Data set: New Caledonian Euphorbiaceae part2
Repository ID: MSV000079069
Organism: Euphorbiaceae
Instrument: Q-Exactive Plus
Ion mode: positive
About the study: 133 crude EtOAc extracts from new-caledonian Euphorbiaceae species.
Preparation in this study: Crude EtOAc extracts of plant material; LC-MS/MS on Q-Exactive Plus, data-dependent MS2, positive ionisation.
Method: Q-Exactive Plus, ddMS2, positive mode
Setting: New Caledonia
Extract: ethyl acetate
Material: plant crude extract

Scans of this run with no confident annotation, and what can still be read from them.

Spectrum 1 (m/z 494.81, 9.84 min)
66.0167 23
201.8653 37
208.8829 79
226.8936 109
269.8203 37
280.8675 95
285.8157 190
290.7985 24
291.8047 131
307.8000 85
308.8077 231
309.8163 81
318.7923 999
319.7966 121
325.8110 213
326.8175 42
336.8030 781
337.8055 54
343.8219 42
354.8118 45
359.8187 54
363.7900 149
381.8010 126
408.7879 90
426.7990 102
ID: Reads as inorganic or metal-containing ion.

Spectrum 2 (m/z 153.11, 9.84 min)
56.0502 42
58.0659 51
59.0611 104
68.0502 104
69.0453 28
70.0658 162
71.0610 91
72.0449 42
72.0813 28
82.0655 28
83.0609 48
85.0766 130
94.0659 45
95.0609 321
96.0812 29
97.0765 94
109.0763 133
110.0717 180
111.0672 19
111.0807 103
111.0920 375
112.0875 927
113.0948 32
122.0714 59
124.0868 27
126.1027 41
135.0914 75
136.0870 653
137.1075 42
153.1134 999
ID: Low-mass fragments fit 85.0766 C4H9N2+.

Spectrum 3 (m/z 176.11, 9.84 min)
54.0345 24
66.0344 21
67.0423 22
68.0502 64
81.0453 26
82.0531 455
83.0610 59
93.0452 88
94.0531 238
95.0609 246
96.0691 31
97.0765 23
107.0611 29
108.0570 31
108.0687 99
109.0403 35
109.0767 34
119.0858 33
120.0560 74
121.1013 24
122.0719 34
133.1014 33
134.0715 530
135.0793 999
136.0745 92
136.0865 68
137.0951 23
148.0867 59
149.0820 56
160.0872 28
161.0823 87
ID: Unknown.

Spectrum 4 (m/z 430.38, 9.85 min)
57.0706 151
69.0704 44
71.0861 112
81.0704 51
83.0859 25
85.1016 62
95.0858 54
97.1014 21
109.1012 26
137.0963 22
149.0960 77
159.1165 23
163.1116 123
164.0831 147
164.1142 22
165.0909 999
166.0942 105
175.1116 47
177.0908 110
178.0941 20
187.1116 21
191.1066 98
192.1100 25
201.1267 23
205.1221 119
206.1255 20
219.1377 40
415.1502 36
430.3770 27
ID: Low-mass fragments fit 163.1116 C11H15O+, 149.0960 C10H13O+, 95.0858 C7H11+, 85.1016 C6H13+, 81.0704 C6H9+, 71.0861 C5H11+.

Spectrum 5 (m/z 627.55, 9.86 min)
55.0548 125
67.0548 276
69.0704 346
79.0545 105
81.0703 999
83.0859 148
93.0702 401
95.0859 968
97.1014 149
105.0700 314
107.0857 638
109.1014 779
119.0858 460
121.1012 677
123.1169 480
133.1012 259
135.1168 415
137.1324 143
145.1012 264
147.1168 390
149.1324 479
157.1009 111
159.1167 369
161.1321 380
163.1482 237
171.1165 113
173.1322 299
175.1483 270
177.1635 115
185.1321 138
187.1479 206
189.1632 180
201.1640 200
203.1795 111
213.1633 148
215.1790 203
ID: Low-mass fragments fit 163.1482 C12H19+, 159.1167 C12H15+, 149.1324 C11H17+, 147.1168 C11H15+, 145.1012 C11H13+, 137.1324 C10H17+, 135.1168 C10H15+, 133.1012 C10H13+, 123.1169 C9H15+, 119.0858 C9H11+, 109.1014 C8H13+, 107.0857 C8H11+, 105.0700 C8H9+, 97.1014 C7H13+, 95.0859 C7H11+, 93.0702 C7H9+, 83.0859 C6H11+, 81.0703 C6H9+, 79.0545 C6H7+, 69.0704 C5H9+, 67.0548 C5H7+, 55.0548 C4H7+.

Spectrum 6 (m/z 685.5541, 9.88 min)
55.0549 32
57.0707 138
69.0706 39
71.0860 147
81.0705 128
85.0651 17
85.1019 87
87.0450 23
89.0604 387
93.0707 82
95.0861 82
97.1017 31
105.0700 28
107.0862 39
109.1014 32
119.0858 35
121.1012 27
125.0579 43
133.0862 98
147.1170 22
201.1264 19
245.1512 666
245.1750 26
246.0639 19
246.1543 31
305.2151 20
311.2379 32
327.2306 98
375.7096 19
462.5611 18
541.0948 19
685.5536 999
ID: Low-mass fragments fit 133.0862 C6H13O3+, 119.0858 C9H11+, 107.0862 C8H11+, 95.0861 C7H11+, 89.0604 C4H9O2+, 81.0705 C6H9+, 71.0860 C5H11+. Commonly read as 89.0604 (polyethylene glycol unit), though other structures fit.

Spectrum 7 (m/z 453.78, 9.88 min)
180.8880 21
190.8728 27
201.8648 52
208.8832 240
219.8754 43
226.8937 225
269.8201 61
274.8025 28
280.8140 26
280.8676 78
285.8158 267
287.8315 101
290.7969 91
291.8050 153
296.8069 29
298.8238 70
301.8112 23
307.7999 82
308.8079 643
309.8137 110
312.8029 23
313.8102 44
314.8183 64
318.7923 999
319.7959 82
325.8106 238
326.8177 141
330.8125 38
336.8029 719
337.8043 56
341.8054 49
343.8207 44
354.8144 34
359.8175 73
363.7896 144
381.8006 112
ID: Reads as inorganic or metal-containing ion.

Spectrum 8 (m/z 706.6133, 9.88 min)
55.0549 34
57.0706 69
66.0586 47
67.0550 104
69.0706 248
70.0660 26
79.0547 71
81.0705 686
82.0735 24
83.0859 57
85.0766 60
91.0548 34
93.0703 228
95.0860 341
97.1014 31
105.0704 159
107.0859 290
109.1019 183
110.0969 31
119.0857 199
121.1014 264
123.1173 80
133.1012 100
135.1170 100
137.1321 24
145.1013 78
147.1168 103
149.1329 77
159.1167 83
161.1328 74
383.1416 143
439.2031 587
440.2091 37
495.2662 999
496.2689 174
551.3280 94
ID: Low-mass fragments fit 161.1328 C12H17+, 159.1167 C12H15+, 149.1329 C11H17+, 147.1168 C11H15+, 145.1013 C11H13+, 135.1170 C10H15+, 133.1012 C10H13+, 123.1173 C9H15+, 119.0857 C9H11+, 107.0859 C8H11+, 105.0704 C8H9+, 95.0860 C7H11+, 93.0703 C7H9+, 85.0766 C4H9N2+, 83.0859 C6H11+, 81.0705 C6H9+, 79.0547 C6H7+.

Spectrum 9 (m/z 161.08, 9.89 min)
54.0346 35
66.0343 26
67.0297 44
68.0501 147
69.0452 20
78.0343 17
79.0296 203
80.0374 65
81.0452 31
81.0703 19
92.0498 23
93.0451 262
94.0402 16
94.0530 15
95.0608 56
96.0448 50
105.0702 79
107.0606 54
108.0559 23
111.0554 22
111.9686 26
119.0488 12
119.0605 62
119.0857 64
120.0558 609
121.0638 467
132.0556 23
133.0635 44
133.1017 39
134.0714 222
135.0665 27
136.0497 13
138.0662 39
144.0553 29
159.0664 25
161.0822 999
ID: Low-mass fragments fit 107.0606 C6H7N2+, 96.0448 C5H6NO+, 95.0608 C5H7N2+, 93.0451 C5H5N2+, 81.0452 C4H5N2+, 79.0296 C4H3N2+, 68.0501 C4H6N+.

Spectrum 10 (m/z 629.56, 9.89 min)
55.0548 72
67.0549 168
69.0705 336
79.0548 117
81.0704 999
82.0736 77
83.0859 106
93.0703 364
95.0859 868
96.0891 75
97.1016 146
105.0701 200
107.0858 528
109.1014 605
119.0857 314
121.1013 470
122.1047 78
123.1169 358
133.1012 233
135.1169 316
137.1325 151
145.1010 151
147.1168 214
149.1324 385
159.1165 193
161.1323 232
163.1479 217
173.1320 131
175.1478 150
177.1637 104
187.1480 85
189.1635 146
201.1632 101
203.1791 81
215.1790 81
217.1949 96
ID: Low-mass fragments fit 149.1324 C11H17+, 147.1168 C11H15+, 137.1325 C10H17+, 135.1169 C10H15+, 133.1012 C10H13+, 123.1169 C9H15+, 119.0857 C9H11+, 109.1014 C8H13+, 107.0858 C8H11+, 105.0701 C8H9+, 97.1016 C7H13+, 95.0859 C7H11+, 93.0703 C7H9+, 83.0859 C6H11+, 81.0704 C6H9+, 79.0548 C6H7+, 55.0548 C4H7+.

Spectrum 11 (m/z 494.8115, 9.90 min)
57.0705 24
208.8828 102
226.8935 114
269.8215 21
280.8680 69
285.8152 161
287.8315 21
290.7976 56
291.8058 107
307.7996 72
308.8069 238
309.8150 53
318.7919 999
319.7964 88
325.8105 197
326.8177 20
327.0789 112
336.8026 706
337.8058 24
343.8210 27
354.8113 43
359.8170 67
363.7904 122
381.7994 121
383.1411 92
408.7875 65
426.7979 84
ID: Reads as inorganic or metal-containing ion.

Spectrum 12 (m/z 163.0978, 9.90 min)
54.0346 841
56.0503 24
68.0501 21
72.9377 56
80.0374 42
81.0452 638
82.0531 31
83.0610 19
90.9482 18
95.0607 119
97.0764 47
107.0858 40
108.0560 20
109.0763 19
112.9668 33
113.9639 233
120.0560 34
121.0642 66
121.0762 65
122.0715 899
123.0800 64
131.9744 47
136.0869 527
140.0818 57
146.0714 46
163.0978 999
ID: Low-mass fragments fit 146.0714 C8H8N3+, 136.0869 C7H10N3+, 122.0715 C6H8N3+, 121.0762 C7H9N2+, 95.0607 C5H7N2+, 81.0452 C4H5N2+.

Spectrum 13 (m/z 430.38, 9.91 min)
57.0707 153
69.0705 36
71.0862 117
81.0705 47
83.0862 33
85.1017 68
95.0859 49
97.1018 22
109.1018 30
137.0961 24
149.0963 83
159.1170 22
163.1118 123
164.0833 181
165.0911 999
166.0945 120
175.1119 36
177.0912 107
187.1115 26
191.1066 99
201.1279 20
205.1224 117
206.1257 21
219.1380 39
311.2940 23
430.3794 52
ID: Low-mass fragments fit 163.1118 C11H15O+, 149.0963 C10H13O+, 85.1017 C6H13+.

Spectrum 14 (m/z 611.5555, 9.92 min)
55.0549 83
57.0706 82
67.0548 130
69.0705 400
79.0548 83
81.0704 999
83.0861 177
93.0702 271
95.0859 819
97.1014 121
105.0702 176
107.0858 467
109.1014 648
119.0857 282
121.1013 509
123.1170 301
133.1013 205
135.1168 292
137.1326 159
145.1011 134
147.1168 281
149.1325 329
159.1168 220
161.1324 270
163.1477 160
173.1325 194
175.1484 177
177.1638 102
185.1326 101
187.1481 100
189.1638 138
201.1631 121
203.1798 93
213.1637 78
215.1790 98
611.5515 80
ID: Low-mass fragments fit 173.1325 C13H17+, 161.1324 C12H17+, 159.1168 C12H15+, 149.1325 C11H17+, 147.1168 C11H15+, 145.1011 C11H13+, 137.1326 C10H17+, 135.1168 C10H15+, 133.1013 C10H13+, 123.1170 C9H15+, 119.0857 C9H11+, 109.1014 C8H13+, 107.0858 C8H11+, 105.0702 C8H9+, 97.1014 C7H13+, 95.0859 C7H11+, 93.0702 C7H9+, 83.0861 C6H11+, 81.0704 C6H9+, 79.0548 C6H7+, 67.0548 C5H7+.

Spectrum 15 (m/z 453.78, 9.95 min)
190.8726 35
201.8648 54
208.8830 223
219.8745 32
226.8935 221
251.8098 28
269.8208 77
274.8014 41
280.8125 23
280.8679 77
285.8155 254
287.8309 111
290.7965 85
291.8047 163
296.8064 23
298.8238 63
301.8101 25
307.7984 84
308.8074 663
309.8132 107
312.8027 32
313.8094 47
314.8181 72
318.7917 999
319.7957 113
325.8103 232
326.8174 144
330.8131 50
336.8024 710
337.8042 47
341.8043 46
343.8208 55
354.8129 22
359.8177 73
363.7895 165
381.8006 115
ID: Reads as inorganic or metal-containing ion.
